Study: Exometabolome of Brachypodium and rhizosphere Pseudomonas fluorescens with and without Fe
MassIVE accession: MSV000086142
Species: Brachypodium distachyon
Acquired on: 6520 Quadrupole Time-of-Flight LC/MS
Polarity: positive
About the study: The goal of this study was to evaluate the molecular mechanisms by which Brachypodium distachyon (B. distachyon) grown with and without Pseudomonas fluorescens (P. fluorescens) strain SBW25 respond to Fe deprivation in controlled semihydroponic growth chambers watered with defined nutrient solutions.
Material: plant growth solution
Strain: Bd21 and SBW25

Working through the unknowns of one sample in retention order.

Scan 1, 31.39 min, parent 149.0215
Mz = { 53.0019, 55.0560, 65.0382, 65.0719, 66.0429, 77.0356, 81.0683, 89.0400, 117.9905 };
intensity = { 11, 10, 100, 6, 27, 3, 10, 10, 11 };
assignment = ["C3HO+ loss of C5H4O2", "", "C5H5+ loss of C3O3", "", "", "", "", "", ""]
ID: The ion is C8H5O3+. A better scan would help confirm this. (p = 0.92)

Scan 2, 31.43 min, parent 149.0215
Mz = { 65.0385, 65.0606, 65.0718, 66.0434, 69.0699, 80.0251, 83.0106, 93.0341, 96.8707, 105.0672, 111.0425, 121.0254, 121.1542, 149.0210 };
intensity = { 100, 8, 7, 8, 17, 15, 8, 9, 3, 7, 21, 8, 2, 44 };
assignment = ["C5H5+ loss of C3O3", "", "", "", "", "C5H4O+•", "", "", "", "", "", "", "", "C8H5O3+ precursor"]
ID: Tentative composition C8H5O3+. (p = 0.71)

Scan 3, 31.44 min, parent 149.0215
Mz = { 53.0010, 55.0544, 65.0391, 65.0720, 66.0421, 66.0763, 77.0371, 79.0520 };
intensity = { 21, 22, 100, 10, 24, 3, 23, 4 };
assignment = ["C3HO+ loss of C5H4O2", "", "C5H5+ loss of C3O3", "", "", "", "C6H5+ loss of C2O3", ""]
ID: Tentative composition C8H5O3+. (p = 0.87)

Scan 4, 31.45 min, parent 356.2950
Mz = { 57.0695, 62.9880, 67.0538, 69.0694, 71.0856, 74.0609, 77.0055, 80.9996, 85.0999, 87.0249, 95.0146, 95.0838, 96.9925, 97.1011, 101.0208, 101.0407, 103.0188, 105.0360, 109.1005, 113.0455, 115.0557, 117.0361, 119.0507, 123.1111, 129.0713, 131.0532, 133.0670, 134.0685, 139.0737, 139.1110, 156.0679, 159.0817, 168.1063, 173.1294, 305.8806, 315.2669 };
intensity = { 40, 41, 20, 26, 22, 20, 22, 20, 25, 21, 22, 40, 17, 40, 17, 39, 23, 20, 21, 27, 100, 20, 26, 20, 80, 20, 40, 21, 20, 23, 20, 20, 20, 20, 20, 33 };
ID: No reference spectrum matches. No confident formula. Fragments with one fitting formula: 139.1110 C9H15O+, 109.1005 C8H13+, 97.1011 C7H13+, 85.0999 C6H13+, 71.0856 C5H11+, 69.0694 C5H9+, 67.0538 C5H7+, 57.0695 C4H9+.

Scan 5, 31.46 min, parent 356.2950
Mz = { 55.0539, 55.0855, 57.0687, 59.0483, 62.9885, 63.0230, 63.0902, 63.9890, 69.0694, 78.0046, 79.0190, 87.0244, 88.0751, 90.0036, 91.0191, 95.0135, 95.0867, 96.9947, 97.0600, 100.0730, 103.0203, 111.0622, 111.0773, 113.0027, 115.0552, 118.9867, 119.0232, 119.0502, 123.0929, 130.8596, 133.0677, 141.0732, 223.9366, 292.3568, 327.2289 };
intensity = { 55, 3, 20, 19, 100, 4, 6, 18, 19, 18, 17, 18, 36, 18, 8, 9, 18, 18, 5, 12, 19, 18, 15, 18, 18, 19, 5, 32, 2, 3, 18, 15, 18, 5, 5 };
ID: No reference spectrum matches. Tentative formulas, best first: C21H42NOS+ (46% of fragment height). Fragments with one fitting formula: 88.0751 C4H10NO+, 69.0694 C5H9+, 59.0483 C3H7O+, 57.0687 C4H9+, 55.0539 C4H7+.

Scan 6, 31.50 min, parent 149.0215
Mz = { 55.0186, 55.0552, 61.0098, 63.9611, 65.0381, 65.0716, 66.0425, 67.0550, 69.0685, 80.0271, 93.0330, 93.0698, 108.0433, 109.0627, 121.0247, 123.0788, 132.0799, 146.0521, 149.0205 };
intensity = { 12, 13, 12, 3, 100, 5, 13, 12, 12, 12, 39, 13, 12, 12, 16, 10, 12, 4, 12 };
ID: The ion is C8H5O3+.

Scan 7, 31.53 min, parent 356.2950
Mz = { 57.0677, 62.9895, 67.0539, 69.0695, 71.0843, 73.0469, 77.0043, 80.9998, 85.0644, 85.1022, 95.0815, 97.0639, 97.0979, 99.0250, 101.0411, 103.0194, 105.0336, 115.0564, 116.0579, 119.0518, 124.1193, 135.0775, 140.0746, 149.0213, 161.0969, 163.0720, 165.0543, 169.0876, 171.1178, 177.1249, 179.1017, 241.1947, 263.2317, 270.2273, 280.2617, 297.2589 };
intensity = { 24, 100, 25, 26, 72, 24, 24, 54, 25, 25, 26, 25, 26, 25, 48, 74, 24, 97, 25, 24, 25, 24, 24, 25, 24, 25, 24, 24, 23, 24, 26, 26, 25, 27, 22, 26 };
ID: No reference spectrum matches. Tentative formulas, best first: C21H42NOS+ (57% of fragment height). Top candidate: [M+H]+ of C21H41NOS. If C21H42NOS+: assigned ions: 297.2589 C19H37S+, 280.2617 C18H34NO+, 177.1249 C12H17O+, 171.1178 C10H19S+, 119.0518 C5H11OS+, 115.0564 C6H11S+, 103.0194 C4H7OS+, 101.0411 C5H9S+, 99.0250 C5H7S+, 97.0639 C6H9O+, 85.0644 C5H9O+, 77.0043 C2H5OS+, 71.0843 C5H11+, 69.0695 C5H9+, 67.0539 C5H7+, 62.9895 CH3OS+.

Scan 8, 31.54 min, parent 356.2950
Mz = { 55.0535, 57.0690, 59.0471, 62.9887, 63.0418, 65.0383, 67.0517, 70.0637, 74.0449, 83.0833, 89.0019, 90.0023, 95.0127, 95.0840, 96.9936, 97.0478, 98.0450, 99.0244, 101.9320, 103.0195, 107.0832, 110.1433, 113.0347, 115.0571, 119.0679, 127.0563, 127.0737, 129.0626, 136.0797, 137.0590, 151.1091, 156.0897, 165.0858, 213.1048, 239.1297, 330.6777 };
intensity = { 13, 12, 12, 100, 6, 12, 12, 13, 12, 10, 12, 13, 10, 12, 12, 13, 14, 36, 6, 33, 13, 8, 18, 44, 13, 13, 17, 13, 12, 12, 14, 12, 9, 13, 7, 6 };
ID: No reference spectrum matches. Tentative formulas, best first: C21H42NOS+ (49% of fragment height). Fragments with one fitting formula: 95.0840 C7H11+, 95.0127 C5H3O2+, 70.0637 C4H8N+, 65.0383 C5H5+, 57.0690 C4H9+, 55.0535 C4H7+.

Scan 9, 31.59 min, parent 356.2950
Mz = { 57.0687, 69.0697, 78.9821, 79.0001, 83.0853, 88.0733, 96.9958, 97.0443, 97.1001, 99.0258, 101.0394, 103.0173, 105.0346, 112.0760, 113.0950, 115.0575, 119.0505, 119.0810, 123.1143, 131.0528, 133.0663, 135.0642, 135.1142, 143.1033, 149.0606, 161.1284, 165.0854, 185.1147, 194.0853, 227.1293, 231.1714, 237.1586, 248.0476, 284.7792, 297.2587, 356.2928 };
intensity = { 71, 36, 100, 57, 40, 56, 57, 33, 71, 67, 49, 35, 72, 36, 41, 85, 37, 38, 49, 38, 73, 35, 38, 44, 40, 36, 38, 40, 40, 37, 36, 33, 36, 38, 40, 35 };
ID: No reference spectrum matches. No confident formula. Fragments with one fitting formula: 97.1001 C7H13+, 83.0853 C6H11+, 69.0697 C5H9+, 57.0687 C4H9+.

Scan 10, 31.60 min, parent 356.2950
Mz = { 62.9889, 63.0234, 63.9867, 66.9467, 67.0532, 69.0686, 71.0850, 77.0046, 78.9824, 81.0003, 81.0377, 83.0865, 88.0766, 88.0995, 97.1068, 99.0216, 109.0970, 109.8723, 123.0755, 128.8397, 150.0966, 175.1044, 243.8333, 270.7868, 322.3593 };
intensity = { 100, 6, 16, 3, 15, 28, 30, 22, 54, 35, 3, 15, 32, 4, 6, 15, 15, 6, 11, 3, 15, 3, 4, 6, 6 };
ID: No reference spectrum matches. No confident formula. Fragments with one fitting formula: 71.0850 C5H11+, 69.0686 C5H9+, 67.0532 C5H7+, 63.0234 C5H3+.

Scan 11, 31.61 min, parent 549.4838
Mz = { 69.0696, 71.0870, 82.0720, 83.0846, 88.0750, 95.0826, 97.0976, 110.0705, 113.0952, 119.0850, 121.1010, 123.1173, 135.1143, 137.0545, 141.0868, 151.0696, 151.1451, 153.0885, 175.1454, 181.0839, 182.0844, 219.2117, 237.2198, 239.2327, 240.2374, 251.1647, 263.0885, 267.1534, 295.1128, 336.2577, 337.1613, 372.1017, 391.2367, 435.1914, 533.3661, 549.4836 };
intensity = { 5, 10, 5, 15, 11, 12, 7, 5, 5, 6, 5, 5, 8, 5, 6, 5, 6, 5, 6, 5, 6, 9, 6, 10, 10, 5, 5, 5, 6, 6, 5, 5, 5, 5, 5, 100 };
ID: Tentative composition C35H65O4+.

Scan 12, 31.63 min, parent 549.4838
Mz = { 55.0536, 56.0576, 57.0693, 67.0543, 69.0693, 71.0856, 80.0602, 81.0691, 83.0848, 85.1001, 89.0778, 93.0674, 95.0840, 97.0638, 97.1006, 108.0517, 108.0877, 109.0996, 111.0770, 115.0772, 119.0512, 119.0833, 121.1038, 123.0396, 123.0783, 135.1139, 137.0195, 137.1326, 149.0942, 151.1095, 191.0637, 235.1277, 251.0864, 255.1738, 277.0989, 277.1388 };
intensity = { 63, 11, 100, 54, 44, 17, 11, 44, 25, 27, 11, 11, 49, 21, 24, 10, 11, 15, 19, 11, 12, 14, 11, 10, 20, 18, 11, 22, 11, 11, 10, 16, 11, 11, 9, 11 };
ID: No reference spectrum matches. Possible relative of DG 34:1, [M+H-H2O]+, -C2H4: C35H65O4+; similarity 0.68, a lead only. Tentative formulas, best first: C35H65O4+ (73% of fragment height). If C35H65O4+: peaks explained: 255.1738 C18H23O+, 151.1095 C10H15O+, 149.0942 C10H13O+, 109.0996 C8H13+, 97.1006 C7H13+, 97.0638 C6H9O+, 95.0840 C7H11+, 85.1001 C6H13+, 83.0848 C6H11+, 81.0691 C6H9+, 71.0856 C5H11+, 69.0693 C5H9+, 67.0543 C5H7+, 57.0693 C4H9+, 55.0536 C4H7+.

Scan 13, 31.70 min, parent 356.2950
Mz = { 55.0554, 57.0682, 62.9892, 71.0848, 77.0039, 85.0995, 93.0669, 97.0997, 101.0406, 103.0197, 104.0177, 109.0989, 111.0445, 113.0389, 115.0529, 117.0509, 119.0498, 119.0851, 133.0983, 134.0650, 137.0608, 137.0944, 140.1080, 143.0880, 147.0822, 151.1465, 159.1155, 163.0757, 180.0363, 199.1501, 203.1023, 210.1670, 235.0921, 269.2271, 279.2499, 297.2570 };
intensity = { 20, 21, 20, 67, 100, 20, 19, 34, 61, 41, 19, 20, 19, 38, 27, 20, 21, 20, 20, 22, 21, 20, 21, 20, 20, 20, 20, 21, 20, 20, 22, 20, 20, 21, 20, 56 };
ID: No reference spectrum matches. Tentative formulas, best first: C21H42NOS+ (58% of fragment height). Top candidate: [M+H]+ of C21H41NOS. If C21H42NOS+: fragment formulas: 297.2570 C19H37S+, 269.2271 C17H33S+, 199.1501 C12H23S+, 159.1155 C12H15+, 151.1465 C11H19+, 147.0822 C7H15OS+, 143.0880 C8H15S+, 137.0944 C9H13O+, 119.0851 C9H11+, 103.0197 C4H7OS+, 101.0406 C5H9S+, 97.0997 C7H13+, 85.0995 C6H13+, 77.0039 C2H5OS+, 71.0848 C5H11+, 62.9892 CH3OS+.

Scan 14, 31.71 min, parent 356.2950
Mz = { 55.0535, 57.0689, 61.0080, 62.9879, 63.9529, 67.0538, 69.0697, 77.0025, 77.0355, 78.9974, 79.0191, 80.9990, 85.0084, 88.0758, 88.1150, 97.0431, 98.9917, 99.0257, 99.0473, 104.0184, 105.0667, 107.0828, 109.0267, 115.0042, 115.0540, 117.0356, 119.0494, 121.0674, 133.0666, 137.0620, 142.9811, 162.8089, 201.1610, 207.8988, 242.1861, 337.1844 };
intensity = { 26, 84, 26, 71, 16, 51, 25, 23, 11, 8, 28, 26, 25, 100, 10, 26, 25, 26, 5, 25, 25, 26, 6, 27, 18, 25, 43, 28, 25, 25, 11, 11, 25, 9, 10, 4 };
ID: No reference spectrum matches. No confident formula. Fragments with one fitting formula: 115.0540 C9H7+, 88.0758 C4H10NO+, 69.0697 C5H9+, 67.0538 C5H7+, 57.0689 C4H9+, 55.0535 C4H7+.

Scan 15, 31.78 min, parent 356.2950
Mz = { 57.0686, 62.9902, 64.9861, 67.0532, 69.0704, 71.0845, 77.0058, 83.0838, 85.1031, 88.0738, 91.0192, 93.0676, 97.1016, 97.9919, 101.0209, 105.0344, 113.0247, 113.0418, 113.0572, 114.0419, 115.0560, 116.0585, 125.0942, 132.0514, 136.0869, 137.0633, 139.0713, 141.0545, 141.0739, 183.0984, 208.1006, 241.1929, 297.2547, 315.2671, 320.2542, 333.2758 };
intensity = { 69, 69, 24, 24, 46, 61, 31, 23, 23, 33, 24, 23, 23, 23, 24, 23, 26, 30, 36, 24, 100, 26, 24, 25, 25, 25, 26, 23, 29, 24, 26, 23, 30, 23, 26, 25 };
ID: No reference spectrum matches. Tentative formulas, best first: C21H42NOS+ (46% of fragment height). Fragments with one fitting formula: 83.0838 C6H11+, 71.0845 C5H11+, 67.0532 C5H7+, 57.0686 C4H9+.

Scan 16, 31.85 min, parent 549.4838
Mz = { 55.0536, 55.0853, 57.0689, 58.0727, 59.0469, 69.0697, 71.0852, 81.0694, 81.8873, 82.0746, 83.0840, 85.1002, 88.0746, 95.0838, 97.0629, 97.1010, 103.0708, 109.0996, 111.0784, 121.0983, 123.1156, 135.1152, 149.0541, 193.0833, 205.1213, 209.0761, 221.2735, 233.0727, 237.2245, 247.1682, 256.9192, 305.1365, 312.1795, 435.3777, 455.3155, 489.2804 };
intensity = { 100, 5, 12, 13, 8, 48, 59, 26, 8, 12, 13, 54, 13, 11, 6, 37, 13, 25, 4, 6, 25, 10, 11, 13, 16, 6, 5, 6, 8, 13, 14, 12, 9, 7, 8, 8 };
assignment = ["C4H7+", "", "C4H9+", "", "", "C5H9+", "C5H11+", "C6H9+", "", "", "C6H11+", "C6H13+", "", "C7H11+", "", "C7H13+", "", "C8H13+", "", "", "C9H15+", "C10H15+", "", "C11H13O3+", "C13H17O2+", "", "", "", "", "C16H23O2+", "", "", "", "C28H51O3+ loss of C7H14O", "", ""]
ID: Tentative composition C35H65O4+. Class: Glycerolipids. (p = 0.89)
